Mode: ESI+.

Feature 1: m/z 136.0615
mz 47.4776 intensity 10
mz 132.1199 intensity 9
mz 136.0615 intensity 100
Best ion formula, uncertain: C5H6N5+. A better scan would help confirm this. tR 428 s. Collision energy 50.

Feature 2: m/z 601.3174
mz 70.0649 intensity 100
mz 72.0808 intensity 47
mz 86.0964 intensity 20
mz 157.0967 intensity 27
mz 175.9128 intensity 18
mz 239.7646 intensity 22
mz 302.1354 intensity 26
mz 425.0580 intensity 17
C26H45N6O10+; most likely C26H44N6O10 as [M+H]+. No structure assigned. A better scan would help confirm this. tR 429 s. Collision energy 50.
Peak formulas, by exact mass: m/z 70.0649 C4H8N+ | m/z 72.0808 C4H10N+ | m/z 86.0964 C5H12N+ | m/z 157.0967 C7H13N2O2+ | m/z 302.1354 C14H22O7+•

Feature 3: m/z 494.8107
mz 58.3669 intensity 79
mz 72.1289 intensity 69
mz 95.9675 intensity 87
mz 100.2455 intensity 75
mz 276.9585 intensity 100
Reads as inorganic or metal-containing ion. A better scan would help confirm this. tR 427 s. Collision energy 50.

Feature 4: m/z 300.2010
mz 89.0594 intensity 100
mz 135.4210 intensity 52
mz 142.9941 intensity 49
The ion is C12H30NO7+. This ion alone may not settle the call. Some main peaks are unassigned, so the spectrum may be mixed. tR 429 s. Collision energy 50.

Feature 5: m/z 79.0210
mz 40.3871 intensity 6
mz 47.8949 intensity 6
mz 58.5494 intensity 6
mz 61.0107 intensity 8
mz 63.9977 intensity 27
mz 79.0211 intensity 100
Dimethyl sulfoxide, C[S+](C)[O-]; C2H6OS, [M+H]+. No standard was run. tR 428 s. Collision energy 50.
Ranked candidates for C2H6OS [M+H]+: Dimethyl sulfoxide, C[S+](C)[O-] (0.90) | not listed (0.10)
Peak formulas, by exact mass: m/z 61.0107 C2H5S+ (H2O lost) | m/z 79.0211 C2H7OS+ precursor

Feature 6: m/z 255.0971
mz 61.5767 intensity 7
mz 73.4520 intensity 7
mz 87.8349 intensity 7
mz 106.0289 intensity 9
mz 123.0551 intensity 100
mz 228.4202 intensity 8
The ion is C11H15N2O5+. tR 427 s. Collision energy 50.
Peak formulas, by exact mass: m/z 106.0289 C6H4NO+ (C5H11NO4 lost) | m/z 123.0551 C6H7N2O+ (C5H8O4 lost)

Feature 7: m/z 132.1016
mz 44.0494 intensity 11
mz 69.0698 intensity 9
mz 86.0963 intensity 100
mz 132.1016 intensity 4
Likely Leucine, CC(C)CC(N)C(=O)O or a close isomer (C6H13NO2, [M+H]+). Likely class: Carboxylic acids and derivatives. tR 429 s. Collision energy 50.
Ranked candidates for C6H13NO2 [M+H]+: Leucine, CC(C)CC(N)C(=O)O (0.82) | not listed (0.18)
Peak formulas, by exact mass: m/z 44.0494 C2H6N+ (C4H8O2 lost) | m/z 69.0698 C5H9+ (CH5NO2 lost) | m/z 86.0963 C5H12N+ (CH2O2 lost) | m/z 132.1016 C6H14NO2+ precursor

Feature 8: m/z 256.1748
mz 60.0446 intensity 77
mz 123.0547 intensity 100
The ion is C10H26NO6+. This ion alone may not settle the call. Some main peaks are unassigned, so the spectrum may be mixed. tR 428 s. Collision energy 50.

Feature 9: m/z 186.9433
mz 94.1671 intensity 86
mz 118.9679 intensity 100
Reads as inorganic or metal-containing ion. A better scan would help confirm this. The spectrum may be mixed. tR 428 s. Collision energy 50.

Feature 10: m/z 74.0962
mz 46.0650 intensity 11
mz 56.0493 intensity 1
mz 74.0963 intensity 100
The ion is C4H12N+. Likely class: Organonitrogen compounds. tR 427 s. Collision energy 50.
Peak formulas, by exact mass: m/z 46.0650 C2H8N+ (C2H4 lost) | m/z 74.0963 C4H12N+ precursor

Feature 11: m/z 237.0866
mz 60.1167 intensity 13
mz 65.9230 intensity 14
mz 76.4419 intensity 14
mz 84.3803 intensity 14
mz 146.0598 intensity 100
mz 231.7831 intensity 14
The ion is C11H13N2O4+. tR 429 s. Collision energy 50.
Ranked candidates for C11H12N2O4 [M+H]+: Formylkynurenine, NC(CC(=O)c1ccccc1NC=O)C(=O)O (0.23) | not listed (0.77)
Peak formulas, by exact mass: m/z 146.0598 C9H8NO+ (C2H5NO3 lost)

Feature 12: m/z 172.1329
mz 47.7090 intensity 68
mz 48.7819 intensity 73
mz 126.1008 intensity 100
The ion is C9H18NO2+. A better scan would help confirm this. Some main peaks are unassigned, so the spectrum may be mixed. tR 427 s. Collision energy 50.

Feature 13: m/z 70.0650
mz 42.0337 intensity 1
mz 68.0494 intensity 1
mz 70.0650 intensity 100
C4H8N+; most likely C4H7N as [M+H]+. No structure assigned. tR 429 s. Collision energy 50.

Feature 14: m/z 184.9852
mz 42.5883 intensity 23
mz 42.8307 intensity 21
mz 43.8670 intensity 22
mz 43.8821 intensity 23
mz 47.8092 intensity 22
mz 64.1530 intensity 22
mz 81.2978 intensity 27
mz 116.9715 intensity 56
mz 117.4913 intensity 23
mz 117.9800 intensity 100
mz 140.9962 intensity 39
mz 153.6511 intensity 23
Reads as inorganic or metal-containing ion. A better scan would help confirm this. tR 429 s. Collision energy 50.

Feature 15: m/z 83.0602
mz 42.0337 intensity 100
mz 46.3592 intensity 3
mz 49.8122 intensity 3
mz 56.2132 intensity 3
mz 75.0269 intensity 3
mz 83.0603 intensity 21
The ion is C4H7N2+. A better scan would help confirm this. tR 427 s. Collision energy 50.
Peak formulas, by exact mass: m/z 42.0337 C2H4N+ (C2H3N lost) | m/z 83.0603 C4H7N2+ precursor

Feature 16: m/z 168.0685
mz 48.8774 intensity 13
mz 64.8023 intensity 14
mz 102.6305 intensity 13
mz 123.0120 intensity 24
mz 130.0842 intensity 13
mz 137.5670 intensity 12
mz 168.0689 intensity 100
The ion is C5H14NO3S+. A better scan would help confirm this. tR 428 s. Collision energy 50.

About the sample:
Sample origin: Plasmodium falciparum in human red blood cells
Mass spectrometer: Thermo Orbitrap Exploris 240
Treatment: vehicle (DMSO)
Strain: PfD7-GFP
Health: infected
Time: 8 h
Material: red blood cells
Run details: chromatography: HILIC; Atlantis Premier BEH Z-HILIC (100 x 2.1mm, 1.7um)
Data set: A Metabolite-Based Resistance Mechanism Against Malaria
